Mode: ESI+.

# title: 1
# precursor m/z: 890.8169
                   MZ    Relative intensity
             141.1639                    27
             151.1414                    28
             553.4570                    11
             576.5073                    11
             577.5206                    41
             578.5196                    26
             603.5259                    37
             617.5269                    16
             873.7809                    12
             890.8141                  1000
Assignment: Ion C56H108NO6+, likely [M+NH4]+ of C56H104O6; structure open.

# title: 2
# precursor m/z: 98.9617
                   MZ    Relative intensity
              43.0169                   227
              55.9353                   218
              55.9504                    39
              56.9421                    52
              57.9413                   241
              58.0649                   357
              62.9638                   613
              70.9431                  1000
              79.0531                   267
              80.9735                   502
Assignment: Reads as inorganic or metal-containing ion.

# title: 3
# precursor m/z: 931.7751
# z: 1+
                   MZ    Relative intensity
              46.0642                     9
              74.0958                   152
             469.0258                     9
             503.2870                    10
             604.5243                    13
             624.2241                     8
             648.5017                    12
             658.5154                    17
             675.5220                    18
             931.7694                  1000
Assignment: Ion formula C59H104NaO6+; adduct and structure open. This ion alone may not settle the call.

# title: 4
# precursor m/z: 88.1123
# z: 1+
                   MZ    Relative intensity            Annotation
              41.0388                   686 C3H5+ (loss of C2H9N)
              43.0546                   488 C3H7+ (loss of C2H7N)
              44.0497                   201 C2H6N+ (loss of C3H8)
              46.0655                  1000 C2H8N+ (loss of C3H6)
              55.9340                    81
              55.9574                    47
              58.0640                    51
              59.9283                    25
              60.0815                   133 C3H10N+ (loss of C2H4)
              88.1115                    44           precursor
Assignment: Ion C5H14N+, likely [M+H]+ of C5H13N; structure open. Class: Organonitrogen compounds.
Structure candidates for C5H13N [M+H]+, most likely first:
  N-ethylpropan-1-amine, CCCNCC (16%)
  N,N-dimethylpropan-1-amine, CCCN(C)C (8%)
  N-ethylpropan-2-amine, CCNC(C)C (4%)
  methanidyl-methyl-propan-2-ylazanium, [CH2-][NH+](C)C(C)C (3%)
  other (69%)

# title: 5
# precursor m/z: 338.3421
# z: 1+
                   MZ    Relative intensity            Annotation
              55.0543                   560               C4H7+
              57.0703                   709               C4H9+
              69.0702                  1000               C5H9+
              71.0853                   612              C5H11+
              83.0861                   700              C6H11+
              97.1013                   405              C7H13+
             109.1008                   415              C8H13+
             111.1171                   488              C8H15+
             135.1163                   602             C10H15+
             139.1101                   361
Assignment: Probably FA 22:1 amide, C22H43NO, as [M+H]+.

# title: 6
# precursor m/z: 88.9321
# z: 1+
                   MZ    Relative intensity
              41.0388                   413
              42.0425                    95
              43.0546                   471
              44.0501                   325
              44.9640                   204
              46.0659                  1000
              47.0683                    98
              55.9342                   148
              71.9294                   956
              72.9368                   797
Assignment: Probably not a sample metabolite as such: iron adduct ion, FeHO2+.

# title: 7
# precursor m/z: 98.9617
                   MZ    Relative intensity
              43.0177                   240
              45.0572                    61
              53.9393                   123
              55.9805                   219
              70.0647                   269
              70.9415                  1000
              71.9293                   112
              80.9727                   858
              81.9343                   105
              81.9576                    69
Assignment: Reads as inorganic or metal-containing ion.

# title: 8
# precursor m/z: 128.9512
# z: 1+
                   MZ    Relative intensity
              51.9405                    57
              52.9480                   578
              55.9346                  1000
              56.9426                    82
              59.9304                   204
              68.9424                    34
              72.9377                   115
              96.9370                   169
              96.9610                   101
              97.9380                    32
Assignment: Reads as inorganic or metal-containing ion.

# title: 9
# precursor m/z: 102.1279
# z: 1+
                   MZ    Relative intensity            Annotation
              41.0387                    92 C3H5+ (loss of C3H11N)
              44.0500                   100 C2H6N+ (loss of C4H10)
              46.0655                   369 C2H8N+ (loss of C4H8)
              57.0702                    48 C4H9+ (loss of C2H7N)
              58.0653                  1000 C3H8N+ (loss of C3H8)
              67.9342                    60
              72.0812                   276 C4H10N+ (loss of C2H6)
              72.9370                    63
              74.0965                   542 C4H12N+ (loss of C2H4)
             102.1280                   506           precursor
Assignment: Likely Triethylamine, CCN(CC)CC (C6H15N, [M+H]+). Class: Organonitrogen compounds.
Structure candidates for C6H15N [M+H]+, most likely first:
  Triethylamine, CCN(CC)CC (80%)
  other (20%)

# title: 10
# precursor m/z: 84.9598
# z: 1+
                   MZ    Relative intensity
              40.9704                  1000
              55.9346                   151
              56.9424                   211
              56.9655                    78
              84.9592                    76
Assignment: Reads as inorganic or metal-containing ion.

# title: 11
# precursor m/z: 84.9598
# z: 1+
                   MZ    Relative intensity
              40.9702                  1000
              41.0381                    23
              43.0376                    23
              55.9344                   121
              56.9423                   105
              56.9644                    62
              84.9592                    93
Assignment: Reads as inorganic or metal-containing ion.

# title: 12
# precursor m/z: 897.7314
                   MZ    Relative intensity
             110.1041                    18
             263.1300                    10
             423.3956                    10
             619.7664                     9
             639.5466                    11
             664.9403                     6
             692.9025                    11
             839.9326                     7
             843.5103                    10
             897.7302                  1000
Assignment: Ion formula C55H102KO6+; adduct and structure open. This ion alone may not settle the call.

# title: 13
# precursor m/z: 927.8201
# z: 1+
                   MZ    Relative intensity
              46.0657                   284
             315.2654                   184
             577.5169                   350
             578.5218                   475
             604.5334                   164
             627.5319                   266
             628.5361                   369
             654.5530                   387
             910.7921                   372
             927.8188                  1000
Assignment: Ion formula C59H108NO6+; adduct and structure open. What was isolated is the M+1 isotope of that ion.

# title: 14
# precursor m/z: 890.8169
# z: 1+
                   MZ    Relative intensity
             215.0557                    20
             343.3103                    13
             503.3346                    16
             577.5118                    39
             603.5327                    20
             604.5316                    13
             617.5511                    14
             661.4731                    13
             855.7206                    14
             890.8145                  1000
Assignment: Best ion formula, uncertain: C56H108NO6+.

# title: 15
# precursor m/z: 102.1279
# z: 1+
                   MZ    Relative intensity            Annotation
              41.0384                    48 C3H5+ (loss of C3H11N)
              44.0498                   184 C2H6N+ (loss of C4H10)
              46.0658                   288 C2H8N+ (loss of C4H8)
              57.0708                    66 C4H9+ (loss of C2H7N)
              58.0655                  1000 C3H8N+ (loss of C3H8)
              72.0439                    66
              72.0812                   109 C4H10N+ (loss of C2H6)
              74.0964                   466 C4H12N+ (loss of C2H4)
              87.0667                    36
             102.1271                   323           precursor
Assignment: Likely Triethylamine, CCN(CC)CC (C6H15N, [M+H]+).
Structure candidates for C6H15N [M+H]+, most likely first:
  Triethylamine, CCN(CC)CC (80%)
  other (20%)

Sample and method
Organism or sample type: Homo sapiens
MS platform: 6545 Q-TOF LC/MS
Study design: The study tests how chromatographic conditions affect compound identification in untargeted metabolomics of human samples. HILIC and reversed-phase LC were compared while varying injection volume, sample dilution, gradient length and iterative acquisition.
Dose: 10 uL injection
Data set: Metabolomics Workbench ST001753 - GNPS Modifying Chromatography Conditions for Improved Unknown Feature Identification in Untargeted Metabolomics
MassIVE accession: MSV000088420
